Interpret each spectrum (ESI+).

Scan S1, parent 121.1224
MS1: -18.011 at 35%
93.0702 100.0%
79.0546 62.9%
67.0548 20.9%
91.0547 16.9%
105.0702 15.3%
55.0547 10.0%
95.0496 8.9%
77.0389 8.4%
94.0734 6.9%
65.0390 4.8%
Unassigned. RT 390 s. Energy setting: 40.

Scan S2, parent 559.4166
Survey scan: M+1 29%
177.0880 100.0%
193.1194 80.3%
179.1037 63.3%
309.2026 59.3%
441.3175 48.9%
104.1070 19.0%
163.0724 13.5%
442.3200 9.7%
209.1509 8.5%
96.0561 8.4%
By mass alone: 104.1070 C5H14NO+. Often a marker: 104.1070 (choline); isomers are possible. RT 392 s. Energy setting: 40.

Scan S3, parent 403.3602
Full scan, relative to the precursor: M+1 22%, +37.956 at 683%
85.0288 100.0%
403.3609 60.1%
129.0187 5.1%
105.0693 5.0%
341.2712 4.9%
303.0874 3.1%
By mass alone: 129.0187 C5H5O4+, 85.0288 C4H5O2+. RT 390 s. Energy setting: 40.

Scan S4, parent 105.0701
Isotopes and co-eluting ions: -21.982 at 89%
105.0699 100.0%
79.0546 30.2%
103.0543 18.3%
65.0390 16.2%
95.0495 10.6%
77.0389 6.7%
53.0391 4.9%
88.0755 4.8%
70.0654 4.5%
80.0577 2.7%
Losses from the precursor: C2H4 to 77.0389. By mass alone: 103.0543 C8H7+, 79.0546 C6H7+, 77.0389 C6H5+, 65.0390 C5H5+, 53.0391 C4H5+. RT 393 s. Energy setting: 40.

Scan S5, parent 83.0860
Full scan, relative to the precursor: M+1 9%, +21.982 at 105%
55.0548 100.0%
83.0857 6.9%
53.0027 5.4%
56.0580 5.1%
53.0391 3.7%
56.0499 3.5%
Losses from the precursor: C2H4 to 55.0548. By mass alone: 55.0548 C4H7+. RT 391 s. Energy setting: 40.

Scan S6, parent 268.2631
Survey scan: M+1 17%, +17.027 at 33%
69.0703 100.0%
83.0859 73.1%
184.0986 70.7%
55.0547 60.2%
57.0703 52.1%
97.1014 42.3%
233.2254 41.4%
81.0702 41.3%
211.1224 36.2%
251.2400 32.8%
By mass alone: 97.1014 C7H13+, 83.0859 C6H11+, 81.0702 C6H9+, 69.0703 C5H9+, 57.0703 C4H9+, 55.0547 C4H7+. RT 392 s. Energy setting: 40.

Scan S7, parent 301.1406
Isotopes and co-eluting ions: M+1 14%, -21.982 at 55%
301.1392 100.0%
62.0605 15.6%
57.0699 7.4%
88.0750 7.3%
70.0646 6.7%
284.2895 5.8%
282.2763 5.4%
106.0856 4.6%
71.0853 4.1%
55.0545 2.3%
By mass alone: 71.0853 C5H11+, 70.0646 C4H8N+, 62.0605 C2H8NO+, 57.0699 C4H9+, 55.0545 C4H7+. Often a marker: 70.0646 (proline immonium); isomers are possible. RT 389 s. Energy setting: 40.

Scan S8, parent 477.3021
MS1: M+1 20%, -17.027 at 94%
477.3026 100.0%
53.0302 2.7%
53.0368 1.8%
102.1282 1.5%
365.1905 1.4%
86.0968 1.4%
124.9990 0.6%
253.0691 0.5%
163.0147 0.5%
By mass alone: 102.1282 C6H16N+, 86.0968 C5H12N+. Often a marker: 86.0968 (leucine or isoleucine immonium); isomers are possible. RT 389 s. Energy setting: 40.

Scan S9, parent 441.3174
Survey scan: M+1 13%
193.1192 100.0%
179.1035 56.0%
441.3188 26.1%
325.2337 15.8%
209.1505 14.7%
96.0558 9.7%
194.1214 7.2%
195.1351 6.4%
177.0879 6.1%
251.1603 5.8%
By mass alone: 96.0558 C4H6N3+. Candidate ion formulas, none certain: C21H41N6O4+, score 0.09. RT 392 s. Energy setting: 40.

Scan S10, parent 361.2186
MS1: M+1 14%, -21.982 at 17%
361.2184 100.0% C16H34NaO7+ (precursor)
129.0184 0.7% C5H5O4+
185.0807 0.6% C9H13O4+
343.2469 0.6%
C16H34NaO7+; most likely C16H34O7 as [M+Na]+. No structure assigned. Likely class: Organooxygen compounds. Another ion of the same compound would help confirm this. RT 389 s. Energy setting: 40.

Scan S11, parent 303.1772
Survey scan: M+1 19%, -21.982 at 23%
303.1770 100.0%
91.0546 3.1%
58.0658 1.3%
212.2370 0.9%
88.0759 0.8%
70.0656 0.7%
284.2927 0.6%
By mass alone: 91.0546 C7H7+, 88.0759 C4H10NO+, 70.0656 C4H8N+, 58.0658 C3H8N+. Often a marker: 91.0546 (benzyl or tropylium), 70.0656 (proline immonium); isomers are possible. RT 391 s. Energy setting: 40.

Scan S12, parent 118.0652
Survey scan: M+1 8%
118.0652 100.0% C8H8N+ (precursor)
91.0545 85.1% C7H7+
95.0494 47.4%
77.0390 34.2% C6H5+
53.0391 21.1% C4H5+
104.0623 8.8%
72.0810 8.6%
105.0455 8.4%
79.0546 6.0% C6H7+
103.0541 5.1%
Best ion formula, uncertain: C8H8N+. RT 390 s. Energy setting: 40.

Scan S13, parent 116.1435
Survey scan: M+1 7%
74.0968 100.0% C4H12N+
116.1434 79.0% C7H18N+ (precursor)
70.0656 9.6%
75.1003 4.2%
C7H18N+; most likely C7H17N as [M+H]+. No structure assigned. Likely class: Organonitrogen compounds. RT 392 s. Energy setting: 40.
Structure candidates for C7H17N [M+H]+, most likely first: Butylisopropylamine, CCCCNC(C)C (0.17) | methanidyl(dipropyl)azanium, [CH2-][NH+](CCC)CCC (0.03) | none of these (0.80)

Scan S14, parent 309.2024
179.1036 100.0% C9H16NaO2+
193.1193 66.3% C10H18NaO2+
177.0880 45.4% C9H14NaO2+
309.2014 38.3% C16H30NaO4+ (precursor)
96.0558 14.1%
251.1612 6.8% C13H24NaO3+
165.0881 6.5% C8H14NaO2+
69.0703 6.3% C5H9+
237.1448 6.2%
194.1220 5.9%
Best ion formula, uncertain: C16H30NaO4+. This spectrum alone may not be enough to confirm it. RT 392 s. Energy setting: 40.

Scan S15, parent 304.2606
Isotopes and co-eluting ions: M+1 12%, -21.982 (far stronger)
304.2622 100.0% C18H35NNaO+ (precursor)
91.0545 14.6% C7H7+
58.0658 3.9% C3H8N+
212.2372 3.5% C14H30N+
214.8070 1.5%
57.0705 0.7% C4H9+
Best ion formula, uncertain: C18H35NNaO+. Another ion of the same compound would help confirm this. RT 393 s. Energy setting: 40.

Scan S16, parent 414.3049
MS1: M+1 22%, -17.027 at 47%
119.0855 100.0% C9H11+
89.0600 21.6% C4H9O2+
147.1013 11.7% C7H15O3+
59.0497 6.7% C3H7O+
91.0546 6.1% C7H7+
205.1432 5.4% C10H21O4+
397.2796 3.7%
C19H44NO8+; most likely C19H40O8 as [M+NH4]+. No structure assigned. RT 394 s. Energy setting: 40.

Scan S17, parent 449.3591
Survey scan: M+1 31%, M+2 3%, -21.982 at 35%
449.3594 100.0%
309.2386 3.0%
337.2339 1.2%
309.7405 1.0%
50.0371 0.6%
C26H50NaO4+; most likely C26H50O4 as [M+Na]+. No structure assigned. RT 393 s. Energy setting: 40.

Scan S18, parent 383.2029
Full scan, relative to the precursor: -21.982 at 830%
193.1191 100.0% C10H18NaO2+
267.1915 38.6%
209.1501 29.6%
195.1360 12.2% C10H20NaO2+
207.1360 8.9% C11H20NaO2+
96.0562 7.8%
191.1052 7.6% C10H16NaO2+
325.2357 7.3%
194.1234 5.8%
355.2127 5.7%
[M+Na]+ of C18H32O7, probably Tributyl citrate, CCCCOC(=O)CC(O)(CC(=O)OCCCC)C(=O)OCCCC. This scan alone may not settle the call. RT 391 s. Energy setting: 40.
Structure candidates for C18H32O7 [M+Na]+, most likely first: Tributyl citrate, CCCCOC(=O)CC(O)(CC(=O)OCCCC)C(=O)OCCCC (0.77) | none of these (0.23)

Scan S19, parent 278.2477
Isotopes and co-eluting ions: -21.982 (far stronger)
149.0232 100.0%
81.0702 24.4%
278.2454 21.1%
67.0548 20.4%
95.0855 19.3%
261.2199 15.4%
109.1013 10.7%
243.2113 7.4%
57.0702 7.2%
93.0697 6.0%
Best ion formula, uncertain: C18H32NO+. RT 394 s. Energy setting: 40.

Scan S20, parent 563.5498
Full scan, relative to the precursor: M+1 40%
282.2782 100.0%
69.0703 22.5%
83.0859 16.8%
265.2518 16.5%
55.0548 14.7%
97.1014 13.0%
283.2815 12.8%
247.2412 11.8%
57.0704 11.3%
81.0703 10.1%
The ion is C36H71N2O2+. RT 392 s. Energy setting: 40.

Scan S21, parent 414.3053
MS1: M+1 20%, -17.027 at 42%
119.0855 100.0% C9H11+
89.0600 26.5% C4H9O2+
147.1012 15.0% C7H15O3+
59.0497 7.9% C3H7O+
205.1433 6.7% C10H21O4+
91.0550 6.2% C7H7+
397.2776 4.9%
344.9749 3.9%
C19H44NO8+; most likely C19H40O8 as [M+NH4]+. No structure assigned. RT 391 s. Energy setting: 40.

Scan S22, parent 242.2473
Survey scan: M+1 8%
242.2470 100.0% C15H32NO+ (precursor)
57.0704 10.6% C4H9+
88.0761 10.4% C4H10NO+
102.0917 5.8% C5H12NO+
74.0605 4.5% C3H8NO+
71.0857 3.0% C5H11+
69.0705 2.3% C5H9+
116.1074 1.8% C6H14NO+
131.0855 1.8%
81.0700 1.7% C6H9+
[M+H]+ of C15H31NO; a weak lead is Pentadecanamide, CCCCCCCCCCCCCCC(N)=O or something close to it. Likely class: Fatty Acyls. RT 391 s. Energy setting: 40.
Structure candidates for C15H31NO [M+H]+, most likely first: Pentadecanamide, CCCCCCCCCCCCCCC(N)=O (0.29) | none of these (0.71)

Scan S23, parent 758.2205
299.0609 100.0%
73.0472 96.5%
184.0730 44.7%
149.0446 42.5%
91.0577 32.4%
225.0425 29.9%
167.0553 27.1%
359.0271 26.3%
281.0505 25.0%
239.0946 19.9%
By mass alone: 149.0446 C5H9O5+. RT 392 s. Energy setting: 40.

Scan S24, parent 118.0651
118.0651 100.0% C8H8N+ (precursor)
95.0494 55.0%
77.0389 36.8% C6H5+
91.0544 27.8% C7H7+
53.0391 22.7% C4H5+
105.0447 9.7%
72.0811 8.4%
96.0527 3.8%
103.0542 3.0%
51.0235 2.9% C4H3+
Best ion formula, uncertain: C8H8N+. Possibly formed in the source. RT 394 s. Energy setting: 40.

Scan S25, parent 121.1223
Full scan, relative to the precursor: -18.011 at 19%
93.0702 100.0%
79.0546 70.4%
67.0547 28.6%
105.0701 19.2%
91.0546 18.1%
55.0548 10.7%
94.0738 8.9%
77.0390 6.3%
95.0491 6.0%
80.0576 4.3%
Not annotated. RT 394 s. Energy setting: 40.

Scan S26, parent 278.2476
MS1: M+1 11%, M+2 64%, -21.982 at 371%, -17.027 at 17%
149.0231 100.0%
278.2476 67.9% C18H32NO+ (precursor)
81.0702 62.7% C6H9+
67.0547 53.3% C5H7+
261.2206 51.8% C18H29O+
95.0858 46.7% C7H11+
109.1012 29.1% C8H13+
243.2106 23.1% C18H27+
93.0702 20.9% C7H9+
123.1164 17.3% C9H15+
Best ion formula, uncertain: C18H32NO+. RT 390 s. Energy setting: 40.

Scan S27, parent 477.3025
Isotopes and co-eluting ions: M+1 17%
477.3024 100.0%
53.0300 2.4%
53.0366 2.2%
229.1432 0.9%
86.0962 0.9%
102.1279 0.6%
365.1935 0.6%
By mass alone: 102.1279 C6H16N+, 86.0962 C5H12N+. Often a marker: 86.0962 (leucine or isoleucine immonium); isomers are possible. RT 393 s. Energy setting: 40.

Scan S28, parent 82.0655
55.0548 100.0% C4H7+
80.0582 9.4%
53.0390 4.6% C4H5+
82.0649 4.2%
Best ion formula, uncertain: C5H8N+. RT 394 s. Energy setting: 40.

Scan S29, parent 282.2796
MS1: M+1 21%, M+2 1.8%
69.0703 100.0% C5H9+
266.2547 71.4%
83.0859 69.5% C6H11+
57.0704 68.8% C4H9+
55.0548 65.3% C4H7+
248.2448 65.1%
97.1014 49.7% C7H13+
81.0703 35.5% C6H9+
70.0736 33.7%
95.0857 32.5% C7H11+
Best ion formula, uncertain: C18H36NO+. Possibly formed in the source. RT 391 s. Energy setting: 40.

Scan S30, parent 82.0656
55.0548 100.0% C4H7+
80.0580 13.0%
53.0391 4.1% C4H5+
Best ion formula, uncertain: C5H8N+. RT 390 s. Energy setting: 40.

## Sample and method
Species: Homo sapiens
Instrument: Thermo Q Exactive HF-X Orbitrap
Genotype: ESRP1 knockdown (shRNA)
Material: gastric cancer cells
Method: positive ion mode
Strain: SNU-668 Erastin-resistant
Run details: sample source: siESRP1_1; chromatography: Reversed phase; ACQUITY UPLC HSS T3 (100 x 2.1 mm, 1.8 µm)
Project: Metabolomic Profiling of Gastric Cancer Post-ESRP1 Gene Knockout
